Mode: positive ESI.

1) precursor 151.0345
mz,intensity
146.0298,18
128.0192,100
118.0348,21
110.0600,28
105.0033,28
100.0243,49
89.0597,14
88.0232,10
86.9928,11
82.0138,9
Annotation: Reads as magnesium adduct ion (MgC5H7N2O2+). A better scan would help confirm this. Estimated probability 0.75. It comes off at 2.1 min.

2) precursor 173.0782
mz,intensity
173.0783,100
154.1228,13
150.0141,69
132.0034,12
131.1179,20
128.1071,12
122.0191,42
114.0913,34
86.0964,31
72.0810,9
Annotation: Formula: undetermined. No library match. It comes off at 2.1 min.

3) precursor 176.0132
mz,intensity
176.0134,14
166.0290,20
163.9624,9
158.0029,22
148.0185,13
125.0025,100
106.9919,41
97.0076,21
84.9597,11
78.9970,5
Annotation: Reads as calcium adduct ion (CaC6H6N3O+). Estimated probability 0.83. It comes off at 2.1 min.

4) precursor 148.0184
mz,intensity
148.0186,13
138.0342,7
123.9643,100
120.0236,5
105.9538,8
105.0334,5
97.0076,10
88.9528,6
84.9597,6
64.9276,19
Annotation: Reads as inorganic or metal-containing ion. A better scan would help confirm this. Estimated probability 0.78. It comes off at 2.2 min.

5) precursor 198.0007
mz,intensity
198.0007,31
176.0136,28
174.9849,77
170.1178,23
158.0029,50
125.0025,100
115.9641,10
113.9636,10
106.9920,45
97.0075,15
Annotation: Formula: undetermined. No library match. It comes off at 2.2 min.

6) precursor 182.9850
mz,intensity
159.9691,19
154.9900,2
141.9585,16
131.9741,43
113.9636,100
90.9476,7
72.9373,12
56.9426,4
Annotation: Reads as inorganic or metal-containing ion. Estimated probability 0.80. It comes off at 2.3 min.

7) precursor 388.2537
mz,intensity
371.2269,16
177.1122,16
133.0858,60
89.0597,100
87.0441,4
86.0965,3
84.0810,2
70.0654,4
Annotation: [M+NH4]+ of C16H34O9, probably Octaethylene glycol, OCCOCCOCCOCCOCCOCCOCCOCCO. Likely class: Organooxygen compounds. Estimated probability 0.90. It comes off at 2.3 min.
Chance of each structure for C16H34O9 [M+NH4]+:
  Octaethylene glycol, OCCOCCOCCOCCOCCOCCOCCOCCO, p=90%
  other, p=10%
Fragment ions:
  87.0441 C4H7O2+
  89.0597 C4H9O2+ (*CCOCCO)
  133.0858 C6H13O3+ (*CCOCCOCCO)
  177.1122 C8H17O4+ (*CCOCCOCCOCCO)
  371.2269 C16H35O9+ loss of NH3

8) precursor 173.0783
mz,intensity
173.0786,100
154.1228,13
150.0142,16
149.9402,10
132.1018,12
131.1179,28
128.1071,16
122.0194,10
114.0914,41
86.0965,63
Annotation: Formula: undetermined. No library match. It comes off at 2.3 min.

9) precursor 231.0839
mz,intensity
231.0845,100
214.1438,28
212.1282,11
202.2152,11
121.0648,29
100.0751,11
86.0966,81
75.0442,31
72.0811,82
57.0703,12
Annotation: Fragments with one fitting formula: 121.0648 C8H9O+, 75.0442 C3H7O2+, 72.0811 C4H10N+, 57.0703 C4H9+. Formula: undetermined. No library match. It comes off at 2.3 min.

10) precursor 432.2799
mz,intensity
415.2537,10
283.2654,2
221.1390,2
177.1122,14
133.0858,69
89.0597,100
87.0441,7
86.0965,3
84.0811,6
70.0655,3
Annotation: [M+NH4]+ of C18H38O10, probably Nonaethylene glycol, OCCOCCOCCOCCOCCOCCOCCOCCOCCO. Estimated probability 0.87. It comes off at 2.3 min.
Chance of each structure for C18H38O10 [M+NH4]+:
  Nonaethylene glycol, OCCOCCOCCOCCOCCOCCOCCOCCOCCO, p=87%
  other, p=13%
Fragment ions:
  87.0441 C4H7O2+
  89.0597 C4H9O2+ (*CCOCCO)
  133.0858 C6H13O3+ (*CCOCCOCCO)
  177.1122 C8H17O4+ (*CCOCCOCCOCCO)
  415.2537 C18H39O10+ loss of NH3

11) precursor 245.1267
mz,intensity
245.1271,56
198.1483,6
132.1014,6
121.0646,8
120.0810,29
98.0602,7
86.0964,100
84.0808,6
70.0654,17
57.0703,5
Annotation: Best ion formula, uncertain: C14H17N2O2+. A better scan would help confirm this. Estimated probability 0.73. It comes off at 2.4 min.
Chance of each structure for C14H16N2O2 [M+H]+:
  CCC1NC(C(=O)O)Cc2c1[nH]c1ccccc21, p=15%
  CC1(C)NC(C(=O)O)Cc2c1[nH]c1ccccc21, p=9%
  other, p=76%
Fragment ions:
  57.0703 C4H9+
  70.0654 C4H8N+
  84.0808 C5H10N+
  86.0964 C5H12N+
  98.0602 C5H8NO+
  120.0810 C8H10N+
  121.0646 C8H9O+
  245.1271 C14H17N2O2+ (precursor)

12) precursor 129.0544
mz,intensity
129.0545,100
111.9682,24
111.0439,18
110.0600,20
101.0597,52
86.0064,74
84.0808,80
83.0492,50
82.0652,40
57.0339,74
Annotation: Precursor loses H2O to 111.0439, CO to 101.0597, CH2O2 to 83.0492. Fragments with one fitting formula: 101.0597 C5H9O2+, 83.0492 C5H7O+, 57.0339 C3H5O+. Formula: undetermined. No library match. It comes off at 2.4 min.

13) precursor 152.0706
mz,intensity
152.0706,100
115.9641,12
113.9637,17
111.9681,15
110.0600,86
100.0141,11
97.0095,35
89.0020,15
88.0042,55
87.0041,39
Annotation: Ion C8H10NO2+, likely [M+H]+ of C8H9NO2; structure open. It comes off at 2.4 min.

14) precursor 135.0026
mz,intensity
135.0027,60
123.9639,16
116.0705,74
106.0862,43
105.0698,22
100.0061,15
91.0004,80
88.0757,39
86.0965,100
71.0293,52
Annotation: Formula: undetermined. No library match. It comes off at 2.4 min.

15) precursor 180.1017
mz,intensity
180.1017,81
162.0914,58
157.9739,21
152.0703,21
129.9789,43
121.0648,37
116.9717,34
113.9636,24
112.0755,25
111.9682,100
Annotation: Ion C10H14NO2+, likely [M+H]+ of C10H13NO2; structure open. It comes off at 2.5 min.

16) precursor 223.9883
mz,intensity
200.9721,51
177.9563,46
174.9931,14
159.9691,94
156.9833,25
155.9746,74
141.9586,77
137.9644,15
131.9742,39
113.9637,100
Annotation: Reads as inorganic or metal-containing ion. Estimated probability 0.80. It comes off at 2.5 min.

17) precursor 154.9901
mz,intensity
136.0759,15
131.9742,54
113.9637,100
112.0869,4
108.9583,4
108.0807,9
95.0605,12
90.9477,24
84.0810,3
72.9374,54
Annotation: Reads as inorganic or metal-containing ion. Estimated probability 0.80. It comes off at 2.5 min.

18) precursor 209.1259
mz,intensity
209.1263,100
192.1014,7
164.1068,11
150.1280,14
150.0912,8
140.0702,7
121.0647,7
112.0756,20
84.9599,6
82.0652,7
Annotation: Ion C9H18N2NaO2+, likely [M+Na]+ of C9H18N2O2; structure open. This ion alone may not settle the call. Estimated probability 0.86. It comes off at 2.5 min.
Fragment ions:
  82.0652 C5H8N+
  112.0756 C6H10NO+ loss of C3H8NNaO
  121.0647 C8H9O+ loss of CH9N2NaO
  140.0702 C7H10NO2+ loss of C2H8NNa
  150.0912 C9H12NO+ loss of H6NNaO
  209.1263 C9H18N2NaO2+ (precursor)

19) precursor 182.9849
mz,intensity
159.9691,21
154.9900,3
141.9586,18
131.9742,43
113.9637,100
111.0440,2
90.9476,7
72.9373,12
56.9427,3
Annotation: Reads as inorganic or metal-containing ion. Estimated probability 0.80. It comes off at 2.5 min.

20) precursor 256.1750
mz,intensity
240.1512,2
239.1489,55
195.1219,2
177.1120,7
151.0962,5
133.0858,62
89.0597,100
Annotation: Likely pentaethylene glycol, OCCOCCOCCOCCOCCO or a close isomer (C10H22O6, [M+NH4]+). Likely class: Organooxygen compounds. Estimated probability 0.75. It comes off at 2.6 min.
Chance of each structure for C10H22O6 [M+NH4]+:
  pentaethylene glycol, OCCOCCOCCOCCOCCO, p=46%
  other, p=54%
Fragment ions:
  89.0597 C4H9O2+
  133.0858 C6H13O3+
  151.0962 C6H15O4+
  177.1120 C8H17O4+ loss of C2H9NO2
  239.1489 C10H23O6+ loss of NH3

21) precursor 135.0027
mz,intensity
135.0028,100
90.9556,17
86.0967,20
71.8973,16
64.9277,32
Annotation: Reads as inorganic or metal-containing ion. Estimated probability 0.65. It comes off at 2.7 min.

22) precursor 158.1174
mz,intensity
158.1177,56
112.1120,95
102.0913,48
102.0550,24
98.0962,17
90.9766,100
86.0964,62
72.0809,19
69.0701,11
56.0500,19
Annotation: Ion C8H16NO2+, likely [M+H]+ of C8H15NO2; structure open. Estimated probability 0.89. It comes off at 2.7 min.
Chance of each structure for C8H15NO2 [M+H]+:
  2-(ethenylamino)-4-methylpentanoic acid, C=CNC(CC(C)C)C(=O)O, p=7%
  2-methyl-4-(2-methylpropyl)-1,3-oxazolidin-5-one, CC(C)CC1NC(C)OC1=O, p=7%
  other, p=86%
Fragment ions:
  56.0500 C3H6N+
  69.0701 C5H9+ loss of C3H7NO2
  72.0809 C4H10N+ loss of C4H6O2
  86.0964 C5H12N+ loss of C3H4O2
  98.0962 C6H12N+ loss of C2H4O2
  102.0550 C4H8NO2+ loss of C4H8
  102.0913 C5H12NO+ loss of C3H4O
  112.1120 C7H14N+ loss of CH2O2
  158.1177 C8H16NO2+ (precursor)

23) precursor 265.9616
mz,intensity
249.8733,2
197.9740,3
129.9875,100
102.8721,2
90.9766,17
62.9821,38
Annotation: Reads as inorganic or metal-containing ion. Estimated probability 0.80. It comes off at 2.7 min.

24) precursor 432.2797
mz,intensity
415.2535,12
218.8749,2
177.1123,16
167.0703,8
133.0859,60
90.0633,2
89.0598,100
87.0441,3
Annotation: [M+NH4]+ of C18H38O10, probably Nonaethylene glycol, OCCOCCOCCOCCOCCOCCOCCOCCOCCO. Likely class: Organooxygen compounds. Estimated probability 0.87. It comes off at 2.9 min.
Chance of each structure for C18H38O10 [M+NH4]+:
  Nonaethylene glycol, OCCOCCOCCOCCOCCOCCOCCOCCOCCO, p=87%
  other, p=13%
Fragment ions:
  89.0598 C4H9O2+ (*CCOCCO)
  133.0859 C6H13O3+ (*CCOCCOCCO)
  167.0703 C9H11O3+
  177.1123 C8H17O4+ (*CCOCCOCCOCCO)
  415.2535 C18H39O10+ loss of NH3

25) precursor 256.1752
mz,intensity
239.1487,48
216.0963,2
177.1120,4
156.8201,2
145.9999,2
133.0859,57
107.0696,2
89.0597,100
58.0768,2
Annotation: Likely pentaethylene glycol, OCCOCCOCCOCCOCCO or a close isomer (C10H22O6, [M+NH4]+). Estimated probability 0.74. It comes off at 2.9 min.
Chance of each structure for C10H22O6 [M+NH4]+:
  pentaethylene glycol, OCCOCCOCCOCCOCCO, p=45%
  other, p=55%
Fragment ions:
  89.0597 C4H9O2+
  133.0859 C6H13O3+
  177.1120 C8H17O4+ loss of C2H9NO2
  239.1487 C10H23O6+ loss of NH3

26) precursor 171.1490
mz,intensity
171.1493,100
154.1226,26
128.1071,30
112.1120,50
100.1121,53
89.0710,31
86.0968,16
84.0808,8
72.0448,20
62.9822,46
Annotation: Ion C9H19N2O+, likely [M+H]+ of C9H18N2O; structure open. Estimated probability 0.84. It comes off at 2.9 min.
Fragment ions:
  72.0448 C3H6NO+ loss of C6H13N
  84.0808 C5H10N+ loss of C4H9NO
  86.0968 C5H12N+ loss of C4H7NO
  89.0710 C3H9N2O+ loss of C6H10
  100.1121 C6H14N+ loss of C3H5NO
  112.1120 C7H14N+ loss of C2H5NO
  128.1071 C7H14NO+ loss of C2H5N
  154.1226 C9H16NO+ loss of NH3
  171.1493 C9H19N2O+ (precursor)

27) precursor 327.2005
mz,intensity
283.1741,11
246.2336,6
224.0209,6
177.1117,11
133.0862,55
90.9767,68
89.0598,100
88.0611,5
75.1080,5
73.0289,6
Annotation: [M+H]+ of C14H30O8; best candidate, uncertain: heptaethylene glycol, OCCOCCOCCOCCOCCOCCOCCO. Likely class: Organooxygen compounds. Estimated probability 0.58. It comes off at 2.9 min.
Chance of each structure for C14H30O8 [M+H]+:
  heptaethylene glycol, OCCOCCOCCOCCOCCOCCOCCO, p=58%
  other, p=42%
Fragment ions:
  73.0289 C3H5O2+
  89.0598 C4H9O2+
  133.0862 C6H13O3+
  177.1117 C8H17O4+
  283.1741 C12H27O7+ loss of C2H4O

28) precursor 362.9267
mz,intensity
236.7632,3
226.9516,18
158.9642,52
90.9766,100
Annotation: Reads as inorganic or metal-containing ion. Estimated probability 0.80. It comes off at 3.1 min.

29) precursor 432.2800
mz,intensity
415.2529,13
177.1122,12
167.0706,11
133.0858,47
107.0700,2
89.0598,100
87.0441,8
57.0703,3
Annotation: [M+NH4]+ of C18H38O10, probably Nonaethylene glycol, OCCOCCOCCOCCOCCOCCOCCOCCOCCO. Estimated probability 0.87. It comes off at 3.1 min.
Chance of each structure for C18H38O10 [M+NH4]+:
  Nonaethylene glycol, OCCOCCOCCOCCOCCOCCOCCOCCOCCO, p=87%
  other, p=13%
Fragment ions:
  87.0441 C4H7O2+
  89.0598 C4H9O2+ (*CCOCCO)
  133.0858 C6H13O3+ (*CCOCCOCCO)
  167.0706 C9H11O3+
  177.1122 C8H17O4+ (*CCOCCOCCOCCO)
  415.2529 C18H39O10+ loss of NH3

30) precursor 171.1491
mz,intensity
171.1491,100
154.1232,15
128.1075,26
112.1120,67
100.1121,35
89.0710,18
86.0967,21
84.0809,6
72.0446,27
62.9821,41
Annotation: Ion C9H19N2O+, likely [M+H]+ of C9H18N2O; structure open. Estimated probability 0.85. It comes off at 3.2 min.
Fragment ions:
  72.0446 C3H6NO+ loss of C6H13N
  84.0809 C5H10N+ loss of C4H9NO
  86.0967 C5H12N+ loss of C4H7NO
  89.0710 C3H9N2O+ loss of C6H10
  100.1121 C6H14N+ loss of C3H5NO
  112.1120 C7H14N+ loss of C2H5NO
  128.1075 C7H14NO+ loss of C2H5N
  154.1232 C9H16NO+ loss of NH3
  171.1491 C9H19N2O+ (precursor)

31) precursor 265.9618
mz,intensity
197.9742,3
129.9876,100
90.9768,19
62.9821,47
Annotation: Reads as inorganic or metal-containing ion. Estimated probability 0.80. It comes off at 3.3 min.

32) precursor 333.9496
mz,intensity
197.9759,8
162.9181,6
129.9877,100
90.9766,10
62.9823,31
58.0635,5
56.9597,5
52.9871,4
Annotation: Reads as inorganic or metal-containing ion. Estimated probability 0.80. It comes off at 3.4 min.

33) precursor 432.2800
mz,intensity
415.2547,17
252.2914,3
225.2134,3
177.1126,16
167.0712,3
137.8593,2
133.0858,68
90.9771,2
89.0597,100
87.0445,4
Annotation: [M+NH4]+ of C18H38O10, probably Nonaethylene glycol, OCCOCCOCCOCCOCCOCCOCCOCCOCCO. Estimated probability 0.88. It comes off at 3.4 min.
Chance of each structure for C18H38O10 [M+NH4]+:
  Nonaethylene glycol, OCCOCCOCCOCCOCCOCCOCCOCCOCCO, p=88%
  other, p=12%
Fragment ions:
  87.0445 C4H7O2+
  89.0597 C4H9O2+ (*CCOCCO)
  133.0858 C6H13O3+ (*CCOCCOCCO)
  177.1126 C8H17O4+ (*CCOCCOCCOCCO)
  415.2547 C18H39O10+ loss of NH3

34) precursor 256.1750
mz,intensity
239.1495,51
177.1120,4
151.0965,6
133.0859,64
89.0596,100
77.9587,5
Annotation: Likely pentaethylene glycol, OCCOCCOCCOCCOCCO or a close isomer (C10H22O6, [M+NH4]+). Estimated probability 0.75. It comes off at 3.4 min.
Chance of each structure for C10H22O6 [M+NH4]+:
  pentaethylene glycol, OCCOCCOCCOCCOCCO, p=46%
  other, p=54%
Fragment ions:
  89.0596 C4H9O2+
  133.0859 C6H13O3+
  151.0965 C6H15O4+
  177.1120 C8H17O4+ loss of C2H9NO2
  239.1495 C10H23O6+ loss of NH3

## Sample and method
Instrument: Q Exactive
Study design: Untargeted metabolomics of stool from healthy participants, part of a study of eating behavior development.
Run type: blank
Method: C18 RP-UHPLC, Q Exactive, positive mode
Dataset: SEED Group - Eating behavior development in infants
Keywords: Metabolomics
Accession: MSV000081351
